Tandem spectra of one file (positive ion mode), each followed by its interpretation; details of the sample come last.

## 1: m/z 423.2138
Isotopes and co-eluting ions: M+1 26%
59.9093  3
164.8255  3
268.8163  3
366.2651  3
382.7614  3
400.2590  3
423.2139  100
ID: Ion formula probably C24H32NaO5+. Another ion of the same compound would help confirm this. Elutes at 5.9 min. CE 23.

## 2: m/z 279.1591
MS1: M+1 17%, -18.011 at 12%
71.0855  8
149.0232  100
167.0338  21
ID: Tentatively MEHP, CCCCC(CC)COC(=O)c1ccccc1C(=O)O or a related isomer (C16H22O4, [M+H]+). Class: Benzene and substituted derivatives. Elutes at 5.9 min. CE 23.
Peaks: 167.0338 = C8H7O4+; 149.0232 = C8H5O3+; 71.0855 = C5H11+
Ranked candidates for C16H22O4 [M+H]+: 0.33 MEHP, CCCCC(CC)COC(=O)c1ccccc1C(=O)O; 0.04 Octyl hydrogen phthalate, CCCCCCCCOC(=O)c1ccccc1C(=O)O; 0.63 none of these

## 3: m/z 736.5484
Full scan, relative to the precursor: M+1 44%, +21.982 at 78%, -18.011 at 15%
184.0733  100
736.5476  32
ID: Likely the lipid PS O-33:0 (C39H78NO9P, [M+H]+). Elutes at 5.9 min. CE 23.
Peaks: 736.5476 = C39H79NO9P+ precursor; 184.0733 = C5H15NO4P+

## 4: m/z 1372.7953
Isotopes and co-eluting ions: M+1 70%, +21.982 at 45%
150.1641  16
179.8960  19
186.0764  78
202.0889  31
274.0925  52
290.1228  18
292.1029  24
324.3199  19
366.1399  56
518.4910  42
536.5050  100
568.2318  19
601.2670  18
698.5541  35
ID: Ion formula probably C65H118N3O27+. A better scan would help confirm this. Elutes at 5.9 min. CE 23.

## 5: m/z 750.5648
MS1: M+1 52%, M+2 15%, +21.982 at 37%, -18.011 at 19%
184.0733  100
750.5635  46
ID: Ion formula probably C40H81NO9P+. A better scan would help confirm this. Elutes at 5.9 min. CE 23.
Peaks: 750.5635 = C40H81NO9P+ precursor; 184.0733 = C5H15NO4P+

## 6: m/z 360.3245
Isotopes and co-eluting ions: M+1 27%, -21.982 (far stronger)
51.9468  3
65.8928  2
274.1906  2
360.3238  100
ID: Composition C22H43NNaO+; not identified further. Another ion of the same compound would help confirm this. Elutes at 5.9 min. CE 23.

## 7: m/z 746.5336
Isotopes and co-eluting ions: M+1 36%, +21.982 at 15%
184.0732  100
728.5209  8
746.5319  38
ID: C40H77NO9P+; most likely C40H76NO9P as [M+H]+. No structure assigned. Class: Glycerophospholipids. Elutes at 5.9 min. CE 23.
Peaks: 746.5319 = C40H77NO9P+ precursor; 728.5209 = C40H75NO8P+ loss of H2O; 184.0732 = C5H15NO4P+

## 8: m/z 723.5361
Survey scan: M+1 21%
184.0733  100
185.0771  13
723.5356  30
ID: Tentatively the lipid PC 30:0;O (C38H76NO9P, [M+H]+). What was isolated is the M+1 isotope of that ion. Elutes at 5.9 min. CE 23.

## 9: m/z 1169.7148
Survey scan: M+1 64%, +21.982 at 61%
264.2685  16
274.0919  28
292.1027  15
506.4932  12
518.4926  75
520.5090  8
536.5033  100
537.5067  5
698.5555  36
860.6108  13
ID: Ion formula probably C57H105N2O22+. Class: Sphingolipids. Elutes at 5.9 min. CE 23.
Peaks: 860.6108 = C46H86NO13+; 698.5555 = C40H76NO8+; 518.4926 = C34H64NO2+; 506.4932 = C33H64NO2+; 292.1027 = C11H18NO8+; 274.0919 = C11H16NO7+; 264.2685 = C18H34N+

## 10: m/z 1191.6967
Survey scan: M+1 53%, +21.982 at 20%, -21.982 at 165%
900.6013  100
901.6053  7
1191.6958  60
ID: Tentatively GM3 t18:0/16:1, CCCCCCCCCC=CCCCCC(=O)NC(COC1OC(CO)C(OC2OC(CO)C(O)C(OC3(C(=O)O)CC(O)C(NC(C)=O)C(C(O)C(O)CO)O3)C2O)C(O)C1O)C(O)C(O)CCCCCCCCCCCCCC or a related isomer (C57H104N2O22, [M+Na]+). Elutes at 5.9 min. CE 23.
Peaks: 1191.6958 = C57H104N2NaO22+ precursor; 900.6013 = C46H87NNaO14+

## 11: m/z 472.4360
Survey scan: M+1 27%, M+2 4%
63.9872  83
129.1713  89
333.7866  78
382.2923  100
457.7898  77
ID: Ion formula probably C28H58NO4+. Much of the strong signal is not assigned to this ion. Elutes at 5.9 min. CE 23.

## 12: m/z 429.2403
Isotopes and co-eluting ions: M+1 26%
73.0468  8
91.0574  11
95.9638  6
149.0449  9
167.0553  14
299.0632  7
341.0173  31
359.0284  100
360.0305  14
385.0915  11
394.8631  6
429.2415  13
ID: Reads as siloxane background ion. Elutes at 5.9 min. CE 23.

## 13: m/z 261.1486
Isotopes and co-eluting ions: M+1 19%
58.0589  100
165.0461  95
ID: Composition C16H21O3+; not identified further. Another ion of the same compound would help confirm this. Elutes at 5.9 min. CE 23.

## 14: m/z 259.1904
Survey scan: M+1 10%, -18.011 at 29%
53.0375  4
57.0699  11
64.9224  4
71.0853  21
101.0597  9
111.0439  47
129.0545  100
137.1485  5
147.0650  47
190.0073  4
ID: Likely Mono(2-ethylhexyl) adipate, CCCCC(CC)COC(=O)CCCCC(=O)O or a close isomer (C14H26O4, [M+H]+). Class: Fatty Acyls. Elutes at 5.9 min. CE 23.
Peaks: 147.0650 = C6H11O4+; 129.0545 = C6H9O3+; 111.0439 = C6H7O2+; 101.0597 = C5H9O2+; 71.0853 = C5H11+; 57.0699 = C4H9+
Ranked candidates for C14H26O4 [M+H]+: 0.40 Mono(2-ethylhexyl) adipate, CCCCC(CC)COC(=O)CCCCC(=O)O; 0.04 Diisobutyl adipate, CC(C)COC(=O)CCCCC(=O)OCC(C)C; 0.56 none of these

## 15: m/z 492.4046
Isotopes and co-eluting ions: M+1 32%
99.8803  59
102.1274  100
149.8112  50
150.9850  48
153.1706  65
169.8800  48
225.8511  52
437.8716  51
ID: Ion formula probably C30H54NO4+. Much of the strong signal is not assigned to this ion. Elutes at 6.0 min. CE 23.

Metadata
Species: Homo sapiens
MS platform: Thermo Orbitrap Exploris 240
Run details: treatment: mock infection; time: 48 hours post infection; strain: HFF-hTERT fibroblasts; material: cultured fibroblast cells; infection status: Uninfected; chromatography: Reversed phase; Phenomenex Kinetex C18 (100 x 2.1mm,2.6um)
Project: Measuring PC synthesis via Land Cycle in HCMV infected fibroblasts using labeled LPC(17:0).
